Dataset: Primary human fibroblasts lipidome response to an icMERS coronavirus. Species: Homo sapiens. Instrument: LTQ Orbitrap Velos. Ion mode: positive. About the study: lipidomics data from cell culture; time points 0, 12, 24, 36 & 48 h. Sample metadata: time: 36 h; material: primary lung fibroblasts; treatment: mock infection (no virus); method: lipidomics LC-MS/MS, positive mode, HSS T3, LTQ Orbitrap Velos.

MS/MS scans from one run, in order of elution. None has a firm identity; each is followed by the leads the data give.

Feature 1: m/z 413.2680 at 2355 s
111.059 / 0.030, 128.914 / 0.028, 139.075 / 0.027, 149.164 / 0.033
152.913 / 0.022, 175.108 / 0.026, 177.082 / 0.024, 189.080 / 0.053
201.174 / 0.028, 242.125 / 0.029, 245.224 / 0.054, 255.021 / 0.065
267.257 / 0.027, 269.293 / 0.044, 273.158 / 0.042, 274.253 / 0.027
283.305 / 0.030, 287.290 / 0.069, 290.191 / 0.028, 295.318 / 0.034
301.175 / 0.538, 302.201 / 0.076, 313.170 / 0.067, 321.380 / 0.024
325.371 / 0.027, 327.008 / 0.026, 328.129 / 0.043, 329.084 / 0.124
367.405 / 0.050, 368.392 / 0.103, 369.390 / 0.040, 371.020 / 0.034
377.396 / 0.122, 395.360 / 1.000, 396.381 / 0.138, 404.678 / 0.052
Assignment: Best ion formula, uncertain: C24H38NaO4+. This scan alone may not settle the call. Some main peaks are unassigned, so the spectrum may be mixed.

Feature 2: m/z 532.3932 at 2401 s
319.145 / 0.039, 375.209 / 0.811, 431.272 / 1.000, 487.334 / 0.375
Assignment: [M+NH4]+ of C32H51O3P; probably Irgafos 38, CCOP(Oc1c(C)cc(C(C)(C)C)cc1C(C)(C)C)Oc1c(C)cc(C(C)(C)C)cc1C(C)(C)C or a near isomer. Class: Benzene and substituted derivatives. This scan alone may not settle the call.
Structure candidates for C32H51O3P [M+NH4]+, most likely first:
- Irgafos 38, CCOP(Oc1c(C)cc(C(C)(C)C)cc1C(C)(C)C)Oc1c(C)cc(C(C)(C)C)cc1C(C)(C)C: 0.44
- bis(2,6-ditert-butyl-4-methylphenyl) ethyl phosphite, CCOP(Oc1c(C(C)(C)C)cc(C)cc1C(C)(C)C)Oc1c(C(C)(C)C)cc(C)cc1C(C)(C)C: 0.17
- not listed: 0.39
Peak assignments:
- m/z 487.334 C30H48O3P+
- m/z 431.272 C26H40O3P+
- m/z 375.209 C22H32O3P+

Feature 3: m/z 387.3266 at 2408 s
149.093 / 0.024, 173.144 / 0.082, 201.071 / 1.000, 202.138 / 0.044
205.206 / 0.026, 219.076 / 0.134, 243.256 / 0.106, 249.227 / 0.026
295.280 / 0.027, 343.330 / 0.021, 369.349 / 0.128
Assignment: Candidate ion formulas, none certain: C26H43O2+ (22% of fragment height).

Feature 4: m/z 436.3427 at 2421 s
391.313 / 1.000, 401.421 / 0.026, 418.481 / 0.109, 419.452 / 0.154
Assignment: Best ion formula, uncertain: C26H46NO4+. Some main peaks are unassigned, so the spectrum may be mixed.

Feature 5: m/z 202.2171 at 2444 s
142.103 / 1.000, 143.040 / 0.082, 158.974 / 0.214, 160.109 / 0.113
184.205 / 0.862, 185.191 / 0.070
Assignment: Best ion formula, uncertain: C12H28NO+. Some main peaks are unassigned, so the spectrum may be mixed.

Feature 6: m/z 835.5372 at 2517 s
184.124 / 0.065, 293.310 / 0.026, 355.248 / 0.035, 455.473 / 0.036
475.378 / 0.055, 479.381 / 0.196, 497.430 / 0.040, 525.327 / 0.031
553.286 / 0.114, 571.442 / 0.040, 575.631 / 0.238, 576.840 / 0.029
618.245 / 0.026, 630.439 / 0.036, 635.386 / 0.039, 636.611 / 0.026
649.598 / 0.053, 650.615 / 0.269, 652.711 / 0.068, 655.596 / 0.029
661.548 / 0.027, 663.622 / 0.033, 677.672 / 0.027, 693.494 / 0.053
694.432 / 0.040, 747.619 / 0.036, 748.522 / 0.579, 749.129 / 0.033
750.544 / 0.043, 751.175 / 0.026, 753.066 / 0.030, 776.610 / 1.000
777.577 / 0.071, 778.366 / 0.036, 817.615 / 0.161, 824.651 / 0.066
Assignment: Best ion formula, uncertain: C43H80O13P+. This ion alone may not settle the call. Some main peaks are unassigned, so the spectrum may be mixed.

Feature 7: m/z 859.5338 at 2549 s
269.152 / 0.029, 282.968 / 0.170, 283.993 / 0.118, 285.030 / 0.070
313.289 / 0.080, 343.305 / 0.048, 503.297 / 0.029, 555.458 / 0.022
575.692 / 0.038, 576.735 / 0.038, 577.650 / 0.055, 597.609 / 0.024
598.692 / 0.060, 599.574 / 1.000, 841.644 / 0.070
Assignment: Best ion formula, uncertain: C45H80O13P+. This scan alone may not settle the call.

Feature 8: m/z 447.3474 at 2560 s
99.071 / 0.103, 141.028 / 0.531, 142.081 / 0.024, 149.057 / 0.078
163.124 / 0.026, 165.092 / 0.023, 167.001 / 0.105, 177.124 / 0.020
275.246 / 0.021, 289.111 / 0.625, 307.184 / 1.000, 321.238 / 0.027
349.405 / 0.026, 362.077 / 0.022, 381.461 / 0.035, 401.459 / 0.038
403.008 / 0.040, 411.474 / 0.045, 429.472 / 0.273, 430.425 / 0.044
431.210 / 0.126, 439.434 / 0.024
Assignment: Best ion formula, uncertain: C28H47O4+. Some main peaks are unassigned, so the spectrum may be mixed.

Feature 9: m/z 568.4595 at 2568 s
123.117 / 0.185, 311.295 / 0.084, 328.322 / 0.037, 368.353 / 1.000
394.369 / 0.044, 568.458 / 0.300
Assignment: C33H62NO6+; most likely C33H61NO6 as [M+H]+. No structure assigned.
Structure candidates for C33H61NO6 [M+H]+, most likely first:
- CCCCCCCCCCCCCCCCCC(=O)OCCN1C(C)(C)CC(OC(=O)CCC(=O)O)CC1(C)C (in silico): 0.21
- not listed: 0.79
Peak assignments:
- m/z 568.458 C33H62NO6+ precursor
- m/z 394.369 C25H48NO2+
- m/z 368.353 C23H46NO2+
- m/z 311.295 C20H39O2+
- m/z 123.117 C9H15+

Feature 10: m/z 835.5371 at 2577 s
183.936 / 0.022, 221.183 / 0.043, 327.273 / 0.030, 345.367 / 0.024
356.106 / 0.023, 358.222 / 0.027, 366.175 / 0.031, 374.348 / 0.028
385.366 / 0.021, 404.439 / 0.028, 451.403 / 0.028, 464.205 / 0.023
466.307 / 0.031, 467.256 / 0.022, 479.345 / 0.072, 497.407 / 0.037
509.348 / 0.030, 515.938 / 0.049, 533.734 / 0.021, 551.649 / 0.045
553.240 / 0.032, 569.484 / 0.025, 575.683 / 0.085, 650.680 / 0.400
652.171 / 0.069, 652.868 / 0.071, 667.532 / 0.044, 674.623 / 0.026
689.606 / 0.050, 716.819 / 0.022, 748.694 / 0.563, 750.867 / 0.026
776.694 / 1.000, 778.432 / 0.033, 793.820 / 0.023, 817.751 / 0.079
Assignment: Best ion formula, uncertain: C43H80O13P+. This ion alone may not settle the call. Some main peaks are unassigned, so the spectrum may be mixed.

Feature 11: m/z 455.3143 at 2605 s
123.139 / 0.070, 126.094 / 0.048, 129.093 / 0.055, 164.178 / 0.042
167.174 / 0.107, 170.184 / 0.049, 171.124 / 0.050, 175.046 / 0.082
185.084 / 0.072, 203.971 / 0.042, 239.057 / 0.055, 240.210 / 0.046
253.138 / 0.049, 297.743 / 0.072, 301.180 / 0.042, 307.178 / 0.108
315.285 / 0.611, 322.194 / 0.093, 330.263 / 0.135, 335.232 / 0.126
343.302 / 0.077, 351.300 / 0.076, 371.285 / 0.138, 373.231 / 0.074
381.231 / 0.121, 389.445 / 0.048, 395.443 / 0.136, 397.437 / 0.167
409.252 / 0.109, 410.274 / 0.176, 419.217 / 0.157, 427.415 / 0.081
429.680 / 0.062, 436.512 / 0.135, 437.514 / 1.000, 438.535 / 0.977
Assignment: Composition C27H44NaO4+; not identified further. This ion alone may not settle the call.

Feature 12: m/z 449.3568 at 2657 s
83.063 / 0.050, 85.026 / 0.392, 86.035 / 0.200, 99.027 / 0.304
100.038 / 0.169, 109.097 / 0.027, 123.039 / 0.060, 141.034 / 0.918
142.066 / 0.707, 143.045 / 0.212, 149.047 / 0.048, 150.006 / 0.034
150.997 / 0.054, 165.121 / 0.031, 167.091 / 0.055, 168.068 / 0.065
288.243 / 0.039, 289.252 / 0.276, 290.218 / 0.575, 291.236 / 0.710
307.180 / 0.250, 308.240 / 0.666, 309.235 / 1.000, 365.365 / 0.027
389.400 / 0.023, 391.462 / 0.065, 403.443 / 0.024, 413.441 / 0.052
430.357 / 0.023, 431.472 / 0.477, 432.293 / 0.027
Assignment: By mass alone: 143.045 C5H7N2O3+, 142.066 C10H8N+.

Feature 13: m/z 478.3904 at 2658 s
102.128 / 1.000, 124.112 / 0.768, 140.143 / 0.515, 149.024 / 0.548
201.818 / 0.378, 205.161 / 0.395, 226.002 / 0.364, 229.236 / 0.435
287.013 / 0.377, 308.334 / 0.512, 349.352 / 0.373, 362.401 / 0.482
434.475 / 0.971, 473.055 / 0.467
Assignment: Composition C29H52NO4+; not identified further.

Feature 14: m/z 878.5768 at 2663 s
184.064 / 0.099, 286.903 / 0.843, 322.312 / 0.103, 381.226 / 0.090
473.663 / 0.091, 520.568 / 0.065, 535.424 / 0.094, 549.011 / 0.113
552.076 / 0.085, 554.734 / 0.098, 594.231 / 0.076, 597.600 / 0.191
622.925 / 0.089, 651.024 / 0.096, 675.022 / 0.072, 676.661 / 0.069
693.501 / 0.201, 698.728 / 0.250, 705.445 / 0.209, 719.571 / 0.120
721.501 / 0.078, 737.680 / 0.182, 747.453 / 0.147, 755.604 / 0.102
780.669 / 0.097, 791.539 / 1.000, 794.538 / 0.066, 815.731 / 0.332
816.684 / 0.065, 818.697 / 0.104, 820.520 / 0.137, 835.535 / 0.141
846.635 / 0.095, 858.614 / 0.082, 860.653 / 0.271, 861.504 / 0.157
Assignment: Best ion formula, uncertain: C45H85NO13P+. Some main peaks are unassigned, so the spectrum may be mixed.

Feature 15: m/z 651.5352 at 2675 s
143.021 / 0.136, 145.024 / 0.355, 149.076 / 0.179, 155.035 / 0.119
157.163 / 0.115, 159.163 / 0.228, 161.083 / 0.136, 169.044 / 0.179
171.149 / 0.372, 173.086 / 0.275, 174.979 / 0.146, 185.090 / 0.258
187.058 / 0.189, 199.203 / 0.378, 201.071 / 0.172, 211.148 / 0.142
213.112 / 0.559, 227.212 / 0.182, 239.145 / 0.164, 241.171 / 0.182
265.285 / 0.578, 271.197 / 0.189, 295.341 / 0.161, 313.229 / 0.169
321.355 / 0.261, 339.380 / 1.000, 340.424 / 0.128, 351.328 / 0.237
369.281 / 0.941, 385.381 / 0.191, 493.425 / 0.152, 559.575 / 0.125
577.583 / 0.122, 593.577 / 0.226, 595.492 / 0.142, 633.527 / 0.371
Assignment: Best ion formula, uncertain: C43H71O4+. Some main peaks are unassigned, so the spectrum may be mixed.

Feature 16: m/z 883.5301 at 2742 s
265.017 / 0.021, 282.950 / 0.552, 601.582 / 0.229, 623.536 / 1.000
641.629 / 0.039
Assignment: Composition C45H81NaO13P+; not identified further. This scan alone may not settle the call.
